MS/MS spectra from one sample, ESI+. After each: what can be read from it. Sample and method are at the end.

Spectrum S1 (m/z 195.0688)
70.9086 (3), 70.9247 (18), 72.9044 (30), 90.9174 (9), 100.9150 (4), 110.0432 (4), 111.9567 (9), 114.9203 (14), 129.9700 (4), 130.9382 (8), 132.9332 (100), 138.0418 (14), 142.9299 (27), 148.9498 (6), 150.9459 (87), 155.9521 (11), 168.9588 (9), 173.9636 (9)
Reads as inorganic or metal-containing ion. RT = 9.5 min

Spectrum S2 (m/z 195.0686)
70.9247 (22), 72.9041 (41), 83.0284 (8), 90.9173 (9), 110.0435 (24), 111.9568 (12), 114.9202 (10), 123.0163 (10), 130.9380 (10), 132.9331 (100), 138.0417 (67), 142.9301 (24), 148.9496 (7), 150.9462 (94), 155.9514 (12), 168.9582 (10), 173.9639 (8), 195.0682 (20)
Reads as inorganic or metal-containing ion. RT = 9.6 min

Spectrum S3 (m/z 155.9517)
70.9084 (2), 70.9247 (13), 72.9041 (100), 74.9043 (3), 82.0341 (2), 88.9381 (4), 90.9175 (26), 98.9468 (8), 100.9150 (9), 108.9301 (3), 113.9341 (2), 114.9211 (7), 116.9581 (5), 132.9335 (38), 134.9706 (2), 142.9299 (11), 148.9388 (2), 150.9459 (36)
Reads as inorganic or metal-containing ion. RT = 9.5 min

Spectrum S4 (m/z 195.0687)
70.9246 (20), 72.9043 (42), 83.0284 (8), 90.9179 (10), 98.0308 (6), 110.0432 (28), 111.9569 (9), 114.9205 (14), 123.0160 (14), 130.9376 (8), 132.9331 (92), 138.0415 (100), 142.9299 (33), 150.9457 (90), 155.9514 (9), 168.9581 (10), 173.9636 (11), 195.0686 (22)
Reads as inorganic or metal-containing ion. RT = 9.7 min

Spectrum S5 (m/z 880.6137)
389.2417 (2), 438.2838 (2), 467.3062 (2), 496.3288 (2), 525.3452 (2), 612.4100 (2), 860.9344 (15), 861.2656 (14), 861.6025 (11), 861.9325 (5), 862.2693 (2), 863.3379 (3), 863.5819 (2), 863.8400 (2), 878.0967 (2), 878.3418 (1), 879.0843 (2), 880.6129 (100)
Losses from the precursor: NH3 to 863.5819. Formula: undetermined. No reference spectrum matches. RT = 9.1 min

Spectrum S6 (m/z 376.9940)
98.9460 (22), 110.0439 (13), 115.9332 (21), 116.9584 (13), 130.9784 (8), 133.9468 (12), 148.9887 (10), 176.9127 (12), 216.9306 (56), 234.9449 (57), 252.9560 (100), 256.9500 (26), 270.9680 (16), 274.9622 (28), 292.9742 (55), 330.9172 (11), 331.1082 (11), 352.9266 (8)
Reads as inorganic or metal-containing ion. RT = 9.6 min

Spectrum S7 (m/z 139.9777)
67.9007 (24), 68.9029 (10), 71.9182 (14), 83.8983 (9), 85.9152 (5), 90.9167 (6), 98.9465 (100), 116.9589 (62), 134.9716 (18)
Reads as inorganic or metal-containing ion. RT = 9.6 min

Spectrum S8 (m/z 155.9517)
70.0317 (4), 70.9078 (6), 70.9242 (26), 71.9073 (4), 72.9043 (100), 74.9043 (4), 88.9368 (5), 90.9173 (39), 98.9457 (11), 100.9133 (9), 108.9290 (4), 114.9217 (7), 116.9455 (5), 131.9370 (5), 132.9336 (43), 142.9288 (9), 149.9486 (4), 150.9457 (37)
Reads as inorganic or metal-containing ion. RT = 9.5 min

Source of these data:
Instrument: impact HD
Run type: blank
Data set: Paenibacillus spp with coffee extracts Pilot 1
Keywords: Paenibacillus, Coffee
